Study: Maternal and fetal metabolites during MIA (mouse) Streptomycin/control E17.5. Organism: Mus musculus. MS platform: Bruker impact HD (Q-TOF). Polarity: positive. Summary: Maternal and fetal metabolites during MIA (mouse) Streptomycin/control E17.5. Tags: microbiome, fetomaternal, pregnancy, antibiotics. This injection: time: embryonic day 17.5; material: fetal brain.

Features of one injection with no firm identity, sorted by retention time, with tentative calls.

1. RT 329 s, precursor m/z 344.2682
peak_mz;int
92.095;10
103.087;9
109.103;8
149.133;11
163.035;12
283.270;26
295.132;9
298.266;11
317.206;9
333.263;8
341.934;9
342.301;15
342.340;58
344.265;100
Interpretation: Neutral losses: CH2O2 to 298.266. Fragments with one fitting formula: 109.103 C8H13+, 103.087 C4H11N2O+. No formula scored well. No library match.

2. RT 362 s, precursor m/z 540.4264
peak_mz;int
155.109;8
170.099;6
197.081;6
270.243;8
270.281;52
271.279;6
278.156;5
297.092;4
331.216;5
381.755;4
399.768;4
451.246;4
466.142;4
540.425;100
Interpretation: Fragments with one fitting formula: 155.109 C9H15O2+. Candidate ion formulas, none certain: C31H58NO6+, score 0.34. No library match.

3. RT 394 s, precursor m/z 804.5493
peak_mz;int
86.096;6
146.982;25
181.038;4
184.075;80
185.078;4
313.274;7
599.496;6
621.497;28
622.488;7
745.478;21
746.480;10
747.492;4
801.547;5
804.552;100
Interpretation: Neutral losses: C3H9N to 745.478. Probably PC 38:7, C46H78NO8P, as [M+H]+. Estimated probability 0.89.

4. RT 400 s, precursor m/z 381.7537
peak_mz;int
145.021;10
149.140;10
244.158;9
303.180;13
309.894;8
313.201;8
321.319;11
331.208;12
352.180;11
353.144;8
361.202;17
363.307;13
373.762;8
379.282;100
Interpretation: Fragments with one fitting formula: 149.140 C5H17N4O+. No formula scored well. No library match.

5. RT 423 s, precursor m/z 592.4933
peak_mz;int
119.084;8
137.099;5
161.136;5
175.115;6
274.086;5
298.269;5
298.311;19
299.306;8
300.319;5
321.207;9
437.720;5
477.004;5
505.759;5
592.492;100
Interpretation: No formula scored well. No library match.

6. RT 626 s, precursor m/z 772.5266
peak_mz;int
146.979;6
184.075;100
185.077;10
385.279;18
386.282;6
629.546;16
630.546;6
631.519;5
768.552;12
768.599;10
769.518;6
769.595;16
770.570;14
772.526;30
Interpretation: Ion formula C45H75NO7P+; adduct and structure open. This scan alone may not settle the call. Estimated probability 0.90.

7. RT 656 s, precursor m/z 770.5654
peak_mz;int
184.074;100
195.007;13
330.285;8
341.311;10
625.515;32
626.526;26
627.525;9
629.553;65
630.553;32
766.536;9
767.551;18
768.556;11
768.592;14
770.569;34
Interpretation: Tentative composition C43H81NO8P+. Estimated probability 0.75.

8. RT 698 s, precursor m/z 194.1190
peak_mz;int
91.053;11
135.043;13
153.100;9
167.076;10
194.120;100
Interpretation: Tentative composition C11H16NO2+.
